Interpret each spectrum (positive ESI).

Spectrum(title=1, ce=20, precursor=572.5386, mass_to_charge=np.array([121.0647, 122.0686, 138.0916, 572.5390]), height=np.array([100, 7, 42, 52]), label=["C8H9O+", "", "C8H12NO+", "C38H70NO2+ precursor"])
Assignment: [M+H]+ of C38H69NO2; probably N-[2-(4-hydroxyphenyl)ethyl]triacontanamide, CCCCCCCCCCCCCCCCCCCCCCCCCCCCCC(=O)NCCc1ccc(O)cc1 or a near isomer. Retention 5.4 min.
Candidates for C38H69NO2 [M+H]+, with the chance of each: 21% N-[2-(4-hydroxyphenyl)ethyl]triacontanamide, CCCCCCCCCCCCCCCCCCCCCCCCCCCCCC(=O)NCCc1ccc(O)cc1 | 79% not listed

Spectrum(title=2, ce=20, precursor=572.5395, mass_to_charge=np.array([121.0646, 122.0638, 138.0796, 138.0896, 138.0973, 139.0981, 572.5361]), height=np.array([100, 6, 13, 34, 10, 9, 72]), label=["C8H9O+", "", "", "", "", "", "C38H70NO2+ precursor"])
Assignment: Ion formula probably C38H70NO2+. A better scan would help confirm this. Retention 5.6 min.

Spectrum(title=3, ce=20, precursor=572.5386, mass_to_charge=np.array([121.0654, 122.0674, 138.0914, 572.5378]), height=np.array([100, 9, 44, 52]), label=["C8H9O+", "", "C8H12NO+", "C38H70NO2+ precursor"])
Assignment: [M+H]+ of C38H69NO2; probably N-[2-(4-hydroxyphenyl)ethyl]triacontanamide, CCCCCCCCCCCCCCCCCCCCCCCCCCCCCC(=O)NCCc1ccc(O)cc1 or a near isomer. Class: Phenols. Retention 5.5 min.
Candidates for C38H69NO2 [M+H]+, with the chance of each: 21% N-[2-(4-hydroxyphenyl)ethyl]triacontanamide, CCCCCCCCCCCCCCCCCCCCCCCCCCCCCC(=O)NCCc1ccc(O)cc1 | 79% not listed

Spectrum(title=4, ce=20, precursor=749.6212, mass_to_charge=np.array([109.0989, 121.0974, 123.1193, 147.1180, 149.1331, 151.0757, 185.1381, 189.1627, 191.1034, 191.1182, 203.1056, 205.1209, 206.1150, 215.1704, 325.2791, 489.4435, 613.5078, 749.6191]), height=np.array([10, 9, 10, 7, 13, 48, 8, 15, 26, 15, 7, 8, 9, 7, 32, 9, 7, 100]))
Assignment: Ion formula probably C53H81O2+. A better scan would help confirm this. Retention 5.4 min.

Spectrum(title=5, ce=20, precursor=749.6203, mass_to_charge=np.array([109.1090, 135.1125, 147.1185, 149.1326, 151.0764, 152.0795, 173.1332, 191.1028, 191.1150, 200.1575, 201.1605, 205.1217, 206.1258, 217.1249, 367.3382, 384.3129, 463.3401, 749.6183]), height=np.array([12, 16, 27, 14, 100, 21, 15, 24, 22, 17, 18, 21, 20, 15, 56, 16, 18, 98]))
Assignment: Ion formula probably C53H81O2+. A better scan would help confirm this. Retention 5.5 min.

Spectrum(title=6, ce=20, precursor=572.5386, mass_to_charge=np.array([121.0652, 122.0691, 138.0919, 572.5382]), height=np.array([100, 11, 45, 59]), label=["C8H9O+", "", "C8H12NO+", "C38H70NO2+ precursor"])
Assignment: [M+H]+ of C38H69NO2; probably N-[2-(4-hydroxyphenyl)ethyl]triacontanamide, CCCCCCCCCCCCCCCCCCCCCCCCCCCCCC(=O)NCCc1ccc(O)cc1 or a near isomer. Class: Phenols. Retention 5.5 min.
Candidates for C38H69NO2 [M+H]+, with the chance of each: 21% N-[2-(4-hydroxyphenyl)ethyl]triacontanamide, CCCCCCCCCCCCCCCCCCCCCCCCCCCCCC(=O)NCCc1ccc(O)cc1 | 79% not listed

Spectrum(title=7, ce=20, precursor=572.5386, mass_to_charge=np.array([121.0643, 122.0692, 138.0918, 572.5392]), height=np.array([100, 8, 42, 54]), label=["C8H9O+", "", "C8H12NO+", "C38H70NO2+ precursor"])
Assignment: [M+H]+ of C38H69NO2; probably N-[2-(4-hydroxyphenyl)ethyl]triacontanamide, CCCCCCCCCCCCCCCCCCCCCCCCCCCCCC(=O)NCCc1ccc(O)cc1 or a near isomer. Retention 5.5 min.
Candidates for C38H69NO2 [M+H]+, with the chance of each: 21% N-[2-(4-hydroxyphenyl)ethyl]triacontanamide, CCCCCCCCCCCCCCCCCCCCCCCCCCCCCC(=O)NCCc1ccc(O)cc1 | 79% not listed

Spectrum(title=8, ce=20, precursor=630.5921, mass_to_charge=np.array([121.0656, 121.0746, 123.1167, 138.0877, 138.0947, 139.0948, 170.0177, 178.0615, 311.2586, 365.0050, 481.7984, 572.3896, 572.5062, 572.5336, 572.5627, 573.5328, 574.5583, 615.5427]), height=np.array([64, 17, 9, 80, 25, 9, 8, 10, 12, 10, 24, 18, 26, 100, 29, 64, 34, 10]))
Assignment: Likely inorganic or metal-containing ion. A better scan would help confirm this. Retention 5.5 min.

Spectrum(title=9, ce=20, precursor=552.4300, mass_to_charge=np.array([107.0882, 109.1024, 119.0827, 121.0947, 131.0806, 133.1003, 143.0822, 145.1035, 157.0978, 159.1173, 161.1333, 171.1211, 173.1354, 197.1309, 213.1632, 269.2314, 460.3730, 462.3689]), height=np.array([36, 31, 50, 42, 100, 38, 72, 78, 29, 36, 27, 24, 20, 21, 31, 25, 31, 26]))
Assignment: Low-mass fragments fit 161.1333 C12H17+, 159.1173 C12H15+, 131.0806 C5H11N2O2+, 109.1024 C8H13+. No confident formula. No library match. Retention 5.5 min.

Spectrum(title=10, ce=20, precursor=624.6263, mass_to_charge=np.array([107.0835, 311.2958, 312.2964, 313.2937, 330.6909, 340.3556, 341.3683, 342.3676, 358.3501, 359.3585, 624.6278]), height=np.array([2, 57, 11, 2, 4, 48, 10, 3, 4, 3, 100]), label=["", "C20H39O2+", "", "", "", "C22H46NO+", "", "", "", "", "C40H82NO3+ precursor"])
Assignment: Ion formula probably C40H82NO3+. The call may need more than this one scan. Retention 5.4 min.
Candidates for C40H81NO3 [M+H]+, with the chance of each: 15% 2-[2-hydroxyethyl(octadecyl)amino]ethyl octadecanoate, CCCCCCCCCCCCCCCCCCN(CCO)CCOC(=O)CCCCCCCCCCCCCCCCC | 85% not listed

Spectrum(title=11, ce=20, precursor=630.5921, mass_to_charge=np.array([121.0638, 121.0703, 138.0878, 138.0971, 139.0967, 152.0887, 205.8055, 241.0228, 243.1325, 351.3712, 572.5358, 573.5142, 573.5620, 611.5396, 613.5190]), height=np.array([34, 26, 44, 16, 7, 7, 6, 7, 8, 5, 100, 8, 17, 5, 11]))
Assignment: Likely inorganic or metal-containing ion. A better scan would help confirm this. Retention 5.5 min.

Spectrum(title=12, ce=20, precursor=572.5386, mass_to_charge=np.array([121.0646, 122.0691, 138.0912, 572.5361]), height=np.array([100, 6, 38, 58]), label=["C8H9O+", "", "C8H12NO+", "C38H70NO2+ precursor"])
Assignment: [M+H]+ of C38H69NO2; probably N-[2-(4-hydroxyphenyl)ethyl]triacontanamide, CCCCCCCCCCCCCCCCCCCCCCCCCCCCCC(=O)NCCc1ccc(O)cc1 or a near isomer. Retention 5.5 min.
Candidates for C38H69NO2 [M+H]+, with the chance of each: 21% N-[2-(4-hydroxyphenyl)ethyl]triacontanamide, CCCCCCCCCCCCCCCCCCCCCCCCCCCCCC(=O)NCCc1ccc(O)cc1 | 79% not listed

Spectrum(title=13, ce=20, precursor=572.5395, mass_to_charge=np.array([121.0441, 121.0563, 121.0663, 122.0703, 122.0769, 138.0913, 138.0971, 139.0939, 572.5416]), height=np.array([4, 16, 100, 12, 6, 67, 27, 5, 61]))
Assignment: Ion formula probably C38H70NO2+. Retention 5.6 min.

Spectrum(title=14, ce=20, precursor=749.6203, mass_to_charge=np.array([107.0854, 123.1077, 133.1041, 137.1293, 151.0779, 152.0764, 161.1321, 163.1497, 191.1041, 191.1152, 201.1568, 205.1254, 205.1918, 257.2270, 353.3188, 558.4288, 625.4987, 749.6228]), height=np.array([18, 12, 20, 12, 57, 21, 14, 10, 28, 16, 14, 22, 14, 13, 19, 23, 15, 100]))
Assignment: Ion formula probably C53H81O2+. A better scan would help confirm this. Much of the strong signal is not assigned to this ion. Retention 5.5 min.

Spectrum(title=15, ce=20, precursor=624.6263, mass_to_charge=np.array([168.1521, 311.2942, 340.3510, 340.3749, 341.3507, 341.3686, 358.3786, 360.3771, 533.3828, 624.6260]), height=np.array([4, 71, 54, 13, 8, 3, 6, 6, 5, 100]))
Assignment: Ion formula probably C40H82NO3+. Retention 5.5 min.

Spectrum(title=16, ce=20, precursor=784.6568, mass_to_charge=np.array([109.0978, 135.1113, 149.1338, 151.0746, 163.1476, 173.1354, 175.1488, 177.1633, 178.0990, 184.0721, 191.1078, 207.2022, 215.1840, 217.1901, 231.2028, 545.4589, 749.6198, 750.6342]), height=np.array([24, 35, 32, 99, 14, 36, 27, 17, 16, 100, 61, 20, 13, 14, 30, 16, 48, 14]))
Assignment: Losses from the precursor: H2O + NH3 to 749.6198. Low-mass fragments fit 149.1338 C11H17+. No confident formula. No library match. Retention 5.4 min.

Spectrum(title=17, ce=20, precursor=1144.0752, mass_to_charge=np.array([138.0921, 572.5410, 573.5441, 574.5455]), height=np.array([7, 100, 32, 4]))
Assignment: Ion formula probably C76H139N2O4+. Much of the strong signal is not assigned to this ion. Retention 5.5 min.

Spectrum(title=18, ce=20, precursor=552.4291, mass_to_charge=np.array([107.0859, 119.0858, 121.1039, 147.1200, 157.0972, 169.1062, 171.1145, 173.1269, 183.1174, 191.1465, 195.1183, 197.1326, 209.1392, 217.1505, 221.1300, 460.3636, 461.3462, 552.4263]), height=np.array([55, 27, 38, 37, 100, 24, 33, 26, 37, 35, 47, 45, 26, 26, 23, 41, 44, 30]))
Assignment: Low-mass fragments fit 119.0858 C9H11+, 107.0859 C8H11+. No confident formula. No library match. Retention 5.5 min.

Spectrum(title=19, ce=20, precursor=638.5684, mass_to_charge=np.array([109.1019, 123.1143, 147.1228, 161.1118, 245.2267, 264.2683, 311.2937, 337.2739, 338.2714, 341.3008, 342.2994, 342.3190, 343.3104, 603.5200, 603.5419, 604.5154, 604.5392, 605.5388]), height=np.array([8, 8, 11, 7, 7, 21, 28, 97, 35, 100, 36, 12, 8, 24, 67, 28, 62, 8]), label=["C8H13+", "", "", "", "C18H29+", "C18H34N+", "C20H39O2+", "C21H37O3+", "C20H36NO3+", "", "C20H40NO3+", "", "", "", "", "", "", ""])
Assignment: Ion formula C39H76NO5+; adduct and structure open. Class: Glycerolipids. Retention 5.5 min.

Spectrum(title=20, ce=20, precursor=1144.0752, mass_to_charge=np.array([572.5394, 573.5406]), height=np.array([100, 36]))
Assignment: Ion formula probably C76H139N2O4+. Much of the strong signal is not assigned to this ion. Retention 5.5 min.

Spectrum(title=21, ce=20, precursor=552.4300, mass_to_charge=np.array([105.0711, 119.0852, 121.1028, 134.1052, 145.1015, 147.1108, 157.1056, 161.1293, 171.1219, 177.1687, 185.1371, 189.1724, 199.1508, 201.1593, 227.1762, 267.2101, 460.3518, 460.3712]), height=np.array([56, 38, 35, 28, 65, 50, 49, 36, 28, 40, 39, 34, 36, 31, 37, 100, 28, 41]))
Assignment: Low-mass fragments fit 145.1015 C11H13+, 105.0711 C8H9+. No confident formula. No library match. Retention 5.4 min.

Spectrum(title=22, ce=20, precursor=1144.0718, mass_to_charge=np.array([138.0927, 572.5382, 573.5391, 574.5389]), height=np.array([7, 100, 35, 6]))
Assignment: Ion formula probably C76H139N2O4+. Much of the strong signal is not assigned to this ion. Retention 5.5 min.

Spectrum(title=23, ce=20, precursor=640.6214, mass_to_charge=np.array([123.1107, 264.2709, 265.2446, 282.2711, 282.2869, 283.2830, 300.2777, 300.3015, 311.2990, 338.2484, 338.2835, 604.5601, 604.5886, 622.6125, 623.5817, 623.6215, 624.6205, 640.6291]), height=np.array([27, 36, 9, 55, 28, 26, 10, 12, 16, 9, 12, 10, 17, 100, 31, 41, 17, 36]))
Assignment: Likely formula C40H81NO4 ([M+H]+, ion C40H82NO4+). Retention 5.6 min.

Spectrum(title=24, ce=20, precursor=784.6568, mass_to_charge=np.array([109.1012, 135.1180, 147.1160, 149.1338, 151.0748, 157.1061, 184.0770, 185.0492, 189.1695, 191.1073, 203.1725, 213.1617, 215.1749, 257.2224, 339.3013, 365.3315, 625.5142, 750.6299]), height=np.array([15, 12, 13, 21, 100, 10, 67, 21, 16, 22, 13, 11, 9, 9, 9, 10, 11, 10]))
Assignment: Low-mass fragments fit 149.1338 C11H17+, 135.1180 C10H15+, 109.1012 C8H13+. No confident formula. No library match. Retention 5.5 min.

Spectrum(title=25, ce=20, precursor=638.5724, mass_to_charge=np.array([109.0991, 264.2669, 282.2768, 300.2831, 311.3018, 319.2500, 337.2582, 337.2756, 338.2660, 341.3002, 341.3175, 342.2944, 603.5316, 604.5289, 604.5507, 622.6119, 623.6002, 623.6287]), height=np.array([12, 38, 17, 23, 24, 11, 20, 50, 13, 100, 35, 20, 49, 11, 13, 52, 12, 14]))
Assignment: Ion formula C39H76NO5+; adduct and structure open. Retention 5.6 min.

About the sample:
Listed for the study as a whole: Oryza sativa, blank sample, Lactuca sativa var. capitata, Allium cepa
Mass spectrometer: Waters Xevo G2 Q-Tof
Sample: tissue: leaf, stem; organism: Allium fistulosum
Study: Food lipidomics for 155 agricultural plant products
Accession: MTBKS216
